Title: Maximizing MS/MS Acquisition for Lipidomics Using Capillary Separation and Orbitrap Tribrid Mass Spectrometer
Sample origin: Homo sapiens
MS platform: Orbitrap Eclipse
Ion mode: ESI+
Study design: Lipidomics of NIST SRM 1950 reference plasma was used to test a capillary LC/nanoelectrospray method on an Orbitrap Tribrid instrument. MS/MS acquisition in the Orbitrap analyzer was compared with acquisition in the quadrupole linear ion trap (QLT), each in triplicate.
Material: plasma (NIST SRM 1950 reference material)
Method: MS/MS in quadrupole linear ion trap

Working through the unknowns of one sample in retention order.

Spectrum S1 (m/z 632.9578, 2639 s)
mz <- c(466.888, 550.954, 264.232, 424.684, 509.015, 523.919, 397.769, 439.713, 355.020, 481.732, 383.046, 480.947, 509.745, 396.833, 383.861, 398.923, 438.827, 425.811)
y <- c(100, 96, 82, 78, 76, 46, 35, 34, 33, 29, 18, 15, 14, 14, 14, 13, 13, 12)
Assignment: Likely inorganic or metal-containing ion. Estimated probability 0.65.

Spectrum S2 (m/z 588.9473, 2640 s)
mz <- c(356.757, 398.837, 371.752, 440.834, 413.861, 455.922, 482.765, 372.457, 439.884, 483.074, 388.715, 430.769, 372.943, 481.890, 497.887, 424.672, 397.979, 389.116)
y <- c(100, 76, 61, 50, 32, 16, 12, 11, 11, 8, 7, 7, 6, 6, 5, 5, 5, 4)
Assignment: Likely inorganic or metal-containing ion. Estimated probability 0.65.

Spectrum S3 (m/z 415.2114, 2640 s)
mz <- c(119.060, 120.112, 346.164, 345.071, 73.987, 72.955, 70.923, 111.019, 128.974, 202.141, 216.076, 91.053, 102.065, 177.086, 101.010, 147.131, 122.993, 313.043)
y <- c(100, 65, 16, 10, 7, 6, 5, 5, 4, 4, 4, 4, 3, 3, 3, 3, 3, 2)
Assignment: Formula: undetermined. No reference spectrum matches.

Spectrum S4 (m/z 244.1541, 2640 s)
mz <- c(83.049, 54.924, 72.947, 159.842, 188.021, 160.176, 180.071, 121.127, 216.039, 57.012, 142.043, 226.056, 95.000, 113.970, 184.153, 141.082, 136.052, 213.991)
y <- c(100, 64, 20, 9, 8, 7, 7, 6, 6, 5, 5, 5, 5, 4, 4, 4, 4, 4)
ion <- c("C5H7O+", NA, NA, NA, NA, NA, NA, NA, NA, NA, NA, NA, NA, NA, NA, NA, NA, NA)
Assignment: Tentative composition C12H22NO4+. Estimated probability 0.84.

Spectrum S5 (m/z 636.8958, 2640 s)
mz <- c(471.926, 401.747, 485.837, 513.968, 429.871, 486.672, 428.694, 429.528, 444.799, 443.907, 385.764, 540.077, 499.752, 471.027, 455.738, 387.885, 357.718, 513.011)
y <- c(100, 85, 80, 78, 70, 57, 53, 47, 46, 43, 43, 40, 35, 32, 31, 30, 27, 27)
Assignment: Likely inorganic or metal-containing ion. Estimated probability 0.65.

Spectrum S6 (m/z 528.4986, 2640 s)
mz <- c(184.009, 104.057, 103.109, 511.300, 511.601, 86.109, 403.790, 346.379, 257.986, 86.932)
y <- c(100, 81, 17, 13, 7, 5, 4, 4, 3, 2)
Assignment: Tentative composition C32H66NO4+. Much of the strong signal is not assigned to this ion.

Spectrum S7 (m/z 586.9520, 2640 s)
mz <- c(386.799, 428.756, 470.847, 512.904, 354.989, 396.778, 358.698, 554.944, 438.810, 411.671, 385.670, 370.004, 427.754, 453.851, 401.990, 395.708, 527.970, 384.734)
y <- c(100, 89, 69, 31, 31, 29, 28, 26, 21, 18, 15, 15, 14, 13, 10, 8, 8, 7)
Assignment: Likely inorganic or metal-containing ion. Estimated probability 0.65.

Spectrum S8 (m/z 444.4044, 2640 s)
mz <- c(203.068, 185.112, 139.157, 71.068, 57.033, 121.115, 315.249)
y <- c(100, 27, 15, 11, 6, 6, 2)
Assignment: The ion is C26H54NO4+. A better scan would help confirm this. Much of the strong signal is not assigned to this ion.

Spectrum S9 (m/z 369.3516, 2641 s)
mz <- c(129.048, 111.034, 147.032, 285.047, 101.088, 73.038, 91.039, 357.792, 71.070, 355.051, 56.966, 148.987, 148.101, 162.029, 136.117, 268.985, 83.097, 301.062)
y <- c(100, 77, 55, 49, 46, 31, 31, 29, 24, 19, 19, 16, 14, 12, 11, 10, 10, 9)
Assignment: Tentative composition C27H45+. Possibly formed in the source. Much of the strong signal is not assigned to this ion.

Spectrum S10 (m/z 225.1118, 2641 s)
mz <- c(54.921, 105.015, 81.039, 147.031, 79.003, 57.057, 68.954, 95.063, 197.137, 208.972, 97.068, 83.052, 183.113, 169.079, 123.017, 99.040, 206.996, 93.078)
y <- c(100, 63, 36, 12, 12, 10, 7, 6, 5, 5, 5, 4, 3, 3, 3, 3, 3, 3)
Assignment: The ion is C12H17O4+. A better scan would help confirm this.

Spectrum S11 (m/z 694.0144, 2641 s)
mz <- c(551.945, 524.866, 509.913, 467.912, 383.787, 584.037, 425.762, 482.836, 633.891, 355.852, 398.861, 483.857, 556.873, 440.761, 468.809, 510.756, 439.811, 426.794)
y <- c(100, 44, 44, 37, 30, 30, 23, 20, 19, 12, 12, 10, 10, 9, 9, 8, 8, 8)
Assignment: Likely inorganic or metal-containing ion. Estimated probability 0.65.

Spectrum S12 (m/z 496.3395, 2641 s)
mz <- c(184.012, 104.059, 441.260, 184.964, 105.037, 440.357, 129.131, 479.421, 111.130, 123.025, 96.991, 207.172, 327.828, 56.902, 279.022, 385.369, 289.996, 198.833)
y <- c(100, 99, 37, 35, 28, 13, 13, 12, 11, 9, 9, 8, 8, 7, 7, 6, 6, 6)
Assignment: Tentative composition C24H51NO7P+.

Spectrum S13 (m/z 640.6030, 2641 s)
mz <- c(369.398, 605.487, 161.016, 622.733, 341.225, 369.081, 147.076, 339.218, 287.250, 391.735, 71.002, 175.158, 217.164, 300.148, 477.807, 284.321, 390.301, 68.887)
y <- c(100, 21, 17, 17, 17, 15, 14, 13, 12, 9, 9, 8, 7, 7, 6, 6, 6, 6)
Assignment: Tentative composition C43H78NO2+. A better scan would help confirm this.

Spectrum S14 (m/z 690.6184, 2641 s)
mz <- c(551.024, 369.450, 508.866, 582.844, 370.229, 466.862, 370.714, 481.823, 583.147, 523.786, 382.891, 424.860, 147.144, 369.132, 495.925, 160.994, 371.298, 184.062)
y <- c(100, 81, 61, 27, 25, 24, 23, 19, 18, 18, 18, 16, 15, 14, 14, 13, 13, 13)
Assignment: Tentative composition C47H80NO2+. A better scan would help confirm this. Much of the strong signal is not assigned to this ion.

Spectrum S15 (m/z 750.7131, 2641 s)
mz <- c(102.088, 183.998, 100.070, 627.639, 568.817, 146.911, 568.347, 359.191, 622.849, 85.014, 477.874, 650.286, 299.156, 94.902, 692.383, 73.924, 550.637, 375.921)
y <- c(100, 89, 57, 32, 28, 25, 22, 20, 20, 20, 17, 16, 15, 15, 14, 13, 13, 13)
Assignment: Tentative composition C51H92NO2+. A better scan would help confirm this. Much of the strong signal is not assigned to this ion.
